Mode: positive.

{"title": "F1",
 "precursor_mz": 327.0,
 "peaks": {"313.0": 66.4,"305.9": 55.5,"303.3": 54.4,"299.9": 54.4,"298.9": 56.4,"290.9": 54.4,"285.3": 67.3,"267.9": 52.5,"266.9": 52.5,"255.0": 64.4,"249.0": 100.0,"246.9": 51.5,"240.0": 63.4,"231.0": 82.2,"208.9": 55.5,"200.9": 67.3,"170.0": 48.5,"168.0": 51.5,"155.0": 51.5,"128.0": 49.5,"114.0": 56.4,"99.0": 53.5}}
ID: Likely inorganic or metal-containing ion. Estimated probability 0.65. RT 402 s.

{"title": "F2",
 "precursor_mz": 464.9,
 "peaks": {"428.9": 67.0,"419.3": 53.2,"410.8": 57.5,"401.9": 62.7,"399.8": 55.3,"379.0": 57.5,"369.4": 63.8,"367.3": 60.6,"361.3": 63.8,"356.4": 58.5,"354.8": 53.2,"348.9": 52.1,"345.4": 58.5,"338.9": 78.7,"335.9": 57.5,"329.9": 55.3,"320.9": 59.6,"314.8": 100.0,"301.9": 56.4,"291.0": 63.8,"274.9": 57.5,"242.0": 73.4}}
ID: Likely inorganic or metal-containing ion. Estimated probability 0.65. RT 307 s.

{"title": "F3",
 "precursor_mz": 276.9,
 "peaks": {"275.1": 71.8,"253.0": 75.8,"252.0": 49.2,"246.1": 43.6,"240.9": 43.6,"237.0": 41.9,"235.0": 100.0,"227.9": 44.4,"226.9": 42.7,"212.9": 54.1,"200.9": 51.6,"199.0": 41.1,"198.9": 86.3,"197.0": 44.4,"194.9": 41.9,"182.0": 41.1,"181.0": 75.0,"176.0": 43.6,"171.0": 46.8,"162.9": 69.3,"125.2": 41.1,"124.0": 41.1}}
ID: Likely inorganic or metal-containing ion. Estimated probability 0.65. RT 293 s.

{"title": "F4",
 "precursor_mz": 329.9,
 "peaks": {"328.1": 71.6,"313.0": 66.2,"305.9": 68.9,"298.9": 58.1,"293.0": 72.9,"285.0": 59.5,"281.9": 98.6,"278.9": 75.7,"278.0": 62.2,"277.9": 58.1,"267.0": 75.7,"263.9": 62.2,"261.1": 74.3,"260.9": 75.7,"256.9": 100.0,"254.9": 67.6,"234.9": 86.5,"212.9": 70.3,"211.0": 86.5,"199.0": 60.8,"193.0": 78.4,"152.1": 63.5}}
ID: Likely inorganic or metal-containing ion. Estimated probability 0.65. RT 383 s.

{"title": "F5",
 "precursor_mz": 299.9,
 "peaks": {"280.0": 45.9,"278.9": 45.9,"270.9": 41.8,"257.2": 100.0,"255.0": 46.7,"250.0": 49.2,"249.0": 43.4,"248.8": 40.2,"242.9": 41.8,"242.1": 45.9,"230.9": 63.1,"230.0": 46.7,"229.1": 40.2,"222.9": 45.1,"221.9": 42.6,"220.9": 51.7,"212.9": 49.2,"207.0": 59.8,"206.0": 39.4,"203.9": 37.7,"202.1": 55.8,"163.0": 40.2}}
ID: Likely inorganic or metal-containing ion. Estimated probability 0.65. RT 301 s.

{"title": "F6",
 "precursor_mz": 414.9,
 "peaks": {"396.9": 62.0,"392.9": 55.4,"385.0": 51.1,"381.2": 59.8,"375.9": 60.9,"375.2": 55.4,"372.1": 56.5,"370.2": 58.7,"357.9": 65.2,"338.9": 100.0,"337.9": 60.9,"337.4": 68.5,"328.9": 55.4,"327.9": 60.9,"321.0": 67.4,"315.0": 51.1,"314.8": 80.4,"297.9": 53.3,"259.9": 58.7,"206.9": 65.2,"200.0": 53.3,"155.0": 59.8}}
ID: Likely inorganic or metal-containing ion. Estimated probability 0.65. RT 382 s.

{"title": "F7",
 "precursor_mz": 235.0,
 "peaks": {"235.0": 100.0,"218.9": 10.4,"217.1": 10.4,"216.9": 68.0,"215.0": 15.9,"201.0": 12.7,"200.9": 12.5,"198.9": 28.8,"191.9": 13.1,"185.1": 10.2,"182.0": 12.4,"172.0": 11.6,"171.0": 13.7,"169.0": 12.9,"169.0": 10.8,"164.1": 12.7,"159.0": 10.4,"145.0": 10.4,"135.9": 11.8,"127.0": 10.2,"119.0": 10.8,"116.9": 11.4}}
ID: Likely inorganic or metal-containing ion. Estimated probability 0.65. RT 343 s.

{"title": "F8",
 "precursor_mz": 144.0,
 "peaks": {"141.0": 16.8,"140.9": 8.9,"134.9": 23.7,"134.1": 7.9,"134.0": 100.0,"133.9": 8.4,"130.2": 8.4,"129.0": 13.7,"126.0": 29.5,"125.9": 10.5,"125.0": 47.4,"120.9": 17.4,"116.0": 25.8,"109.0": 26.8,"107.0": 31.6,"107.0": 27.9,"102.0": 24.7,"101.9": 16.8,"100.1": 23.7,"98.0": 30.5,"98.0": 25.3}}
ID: Likely inorganic or metal-containing ion. Estimated probability 0.65. RT 346 s.

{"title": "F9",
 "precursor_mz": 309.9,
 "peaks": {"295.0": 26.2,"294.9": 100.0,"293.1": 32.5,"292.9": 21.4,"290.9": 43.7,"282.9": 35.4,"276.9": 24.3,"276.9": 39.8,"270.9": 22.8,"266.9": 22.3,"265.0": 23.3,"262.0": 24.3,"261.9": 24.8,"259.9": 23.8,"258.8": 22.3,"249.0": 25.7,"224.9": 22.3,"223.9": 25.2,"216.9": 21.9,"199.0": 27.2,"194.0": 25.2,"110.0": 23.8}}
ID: Likely inorganic or metal-containing ion. Estimated probability 0.65. RT 301 s.

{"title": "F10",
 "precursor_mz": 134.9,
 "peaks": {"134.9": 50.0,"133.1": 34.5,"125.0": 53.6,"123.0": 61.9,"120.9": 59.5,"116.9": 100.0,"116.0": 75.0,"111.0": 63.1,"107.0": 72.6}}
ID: Likely inorganic or metal-containing ion. Estimated probability 0.65. RT 407 s.

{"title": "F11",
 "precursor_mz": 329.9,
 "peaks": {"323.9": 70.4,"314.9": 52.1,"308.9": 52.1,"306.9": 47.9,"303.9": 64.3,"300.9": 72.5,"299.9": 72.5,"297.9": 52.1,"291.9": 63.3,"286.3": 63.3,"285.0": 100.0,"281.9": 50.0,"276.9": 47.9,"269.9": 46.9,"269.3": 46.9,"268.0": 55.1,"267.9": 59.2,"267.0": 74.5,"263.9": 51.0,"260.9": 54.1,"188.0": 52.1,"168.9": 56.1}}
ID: Likely inorganic or metal-containing ion. Estimated probability 0.65. RT 352 s.

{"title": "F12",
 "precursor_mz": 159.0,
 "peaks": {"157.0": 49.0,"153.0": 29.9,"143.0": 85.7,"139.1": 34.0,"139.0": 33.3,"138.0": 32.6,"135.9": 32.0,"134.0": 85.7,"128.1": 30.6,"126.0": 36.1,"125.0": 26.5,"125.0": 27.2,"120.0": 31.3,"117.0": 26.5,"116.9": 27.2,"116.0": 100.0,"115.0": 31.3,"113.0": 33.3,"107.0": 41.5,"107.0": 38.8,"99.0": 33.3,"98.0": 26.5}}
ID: Likely inorganic or metal-containing ion. Estimated probability 0.65. RT 367 s.

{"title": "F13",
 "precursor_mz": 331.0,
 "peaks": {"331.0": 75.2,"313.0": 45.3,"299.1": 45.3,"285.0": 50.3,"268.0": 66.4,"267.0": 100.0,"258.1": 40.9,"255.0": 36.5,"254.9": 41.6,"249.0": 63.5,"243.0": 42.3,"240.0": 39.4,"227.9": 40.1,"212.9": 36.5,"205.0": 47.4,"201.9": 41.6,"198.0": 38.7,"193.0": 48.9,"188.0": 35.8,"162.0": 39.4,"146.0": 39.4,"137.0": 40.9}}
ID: Likely inorganic or metal-containing ion. Estimated probability 0.65. RT 402 s.

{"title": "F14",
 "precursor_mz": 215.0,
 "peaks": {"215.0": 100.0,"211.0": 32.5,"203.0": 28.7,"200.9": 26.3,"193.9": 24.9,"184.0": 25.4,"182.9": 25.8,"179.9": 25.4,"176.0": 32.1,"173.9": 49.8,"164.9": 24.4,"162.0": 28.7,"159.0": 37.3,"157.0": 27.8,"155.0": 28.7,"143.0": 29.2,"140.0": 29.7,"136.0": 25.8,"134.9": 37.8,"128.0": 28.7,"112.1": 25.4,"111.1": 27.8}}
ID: Likely inorganic or metal-containing ion. Estimated probability 0.65. RT 385 s.

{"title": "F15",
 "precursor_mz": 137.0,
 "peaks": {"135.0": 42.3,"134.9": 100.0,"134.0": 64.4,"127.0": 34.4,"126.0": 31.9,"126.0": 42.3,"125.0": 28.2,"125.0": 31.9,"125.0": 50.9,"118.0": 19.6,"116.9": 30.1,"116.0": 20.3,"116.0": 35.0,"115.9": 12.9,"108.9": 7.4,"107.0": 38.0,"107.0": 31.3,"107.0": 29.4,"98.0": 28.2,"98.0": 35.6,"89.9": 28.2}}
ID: Likely inorganic or metal-containing ion. Estimated probability 0.65. RT 318 s.

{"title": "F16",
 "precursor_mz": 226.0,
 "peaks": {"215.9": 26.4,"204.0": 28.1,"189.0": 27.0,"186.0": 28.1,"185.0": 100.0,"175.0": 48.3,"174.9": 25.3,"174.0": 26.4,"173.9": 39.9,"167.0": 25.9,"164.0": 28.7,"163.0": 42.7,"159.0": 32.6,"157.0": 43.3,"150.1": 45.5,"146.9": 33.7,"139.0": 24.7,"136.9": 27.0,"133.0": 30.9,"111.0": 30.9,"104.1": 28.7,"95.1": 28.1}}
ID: Likely inorganic or metal-containing ion. Estimated probability 0.65. RT 302 s.

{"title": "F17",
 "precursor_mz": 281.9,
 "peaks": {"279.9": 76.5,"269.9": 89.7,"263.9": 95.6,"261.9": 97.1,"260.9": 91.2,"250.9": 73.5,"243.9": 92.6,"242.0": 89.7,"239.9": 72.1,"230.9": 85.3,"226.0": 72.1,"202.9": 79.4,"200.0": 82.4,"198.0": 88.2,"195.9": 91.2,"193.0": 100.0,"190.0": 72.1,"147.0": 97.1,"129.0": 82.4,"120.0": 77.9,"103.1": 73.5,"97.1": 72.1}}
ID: Likely inorganic or metal-containing ion. Estimated probability 0.65. RT 295 s.

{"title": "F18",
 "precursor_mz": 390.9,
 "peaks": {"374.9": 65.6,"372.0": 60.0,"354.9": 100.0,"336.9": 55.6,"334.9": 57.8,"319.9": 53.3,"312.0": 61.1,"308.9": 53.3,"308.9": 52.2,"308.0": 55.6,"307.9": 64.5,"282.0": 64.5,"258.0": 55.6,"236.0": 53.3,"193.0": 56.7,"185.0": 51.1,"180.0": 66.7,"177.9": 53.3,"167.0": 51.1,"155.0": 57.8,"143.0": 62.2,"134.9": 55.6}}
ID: Likely inorganic or metal-containing ion. Estimated probability 0.65. RT 289 s.

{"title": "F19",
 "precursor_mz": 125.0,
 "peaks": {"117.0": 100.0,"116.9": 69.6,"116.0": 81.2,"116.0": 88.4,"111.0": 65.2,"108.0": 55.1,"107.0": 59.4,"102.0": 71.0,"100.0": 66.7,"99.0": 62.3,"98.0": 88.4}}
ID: Likely inorganic or metal-containing ion. Estimated probability 0.65. RT 301 s.

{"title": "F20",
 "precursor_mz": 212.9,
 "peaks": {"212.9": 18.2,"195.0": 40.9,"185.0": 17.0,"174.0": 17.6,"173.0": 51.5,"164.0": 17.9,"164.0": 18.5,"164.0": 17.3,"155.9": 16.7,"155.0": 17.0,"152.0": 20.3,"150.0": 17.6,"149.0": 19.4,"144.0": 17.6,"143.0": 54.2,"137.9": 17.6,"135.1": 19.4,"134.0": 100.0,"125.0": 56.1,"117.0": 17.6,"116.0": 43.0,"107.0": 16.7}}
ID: Likely inorganic or metal-containing ion. Estimated probability 0.65. RT 344 s.

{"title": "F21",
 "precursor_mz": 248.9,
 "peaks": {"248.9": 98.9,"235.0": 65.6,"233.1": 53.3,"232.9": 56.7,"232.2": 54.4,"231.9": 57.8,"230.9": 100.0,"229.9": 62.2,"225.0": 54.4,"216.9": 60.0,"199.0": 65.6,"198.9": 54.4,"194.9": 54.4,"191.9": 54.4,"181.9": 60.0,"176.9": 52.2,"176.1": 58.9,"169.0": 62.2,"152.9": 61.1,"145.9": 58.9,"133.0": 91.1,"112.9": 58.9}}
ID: Likely inorganic or metal-containing ion. Estimated probability 0.65. RT 354 s.

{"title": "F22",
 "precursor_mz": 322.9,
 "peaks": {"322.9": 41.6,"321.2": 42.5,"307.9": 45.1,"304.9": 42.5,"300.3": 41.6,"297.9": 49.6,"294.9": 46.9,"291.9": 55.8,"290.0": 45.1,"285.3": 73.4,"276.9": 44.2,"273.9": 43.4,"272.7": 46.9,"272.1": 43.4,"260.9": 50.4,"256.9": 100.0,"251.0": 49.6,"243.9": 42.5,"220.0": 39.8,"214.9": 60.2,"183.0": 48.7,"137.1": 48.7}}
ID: Likely inorganic or metal-containing ion. Estimated probability 0.65. RT 364 s.

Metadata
Mass spectrometer: maXis
Sample: dose: 8 mg per 100 uL; material: plant feed; run type: medium control
Title: Autism MIA mouse model 20140808
Repository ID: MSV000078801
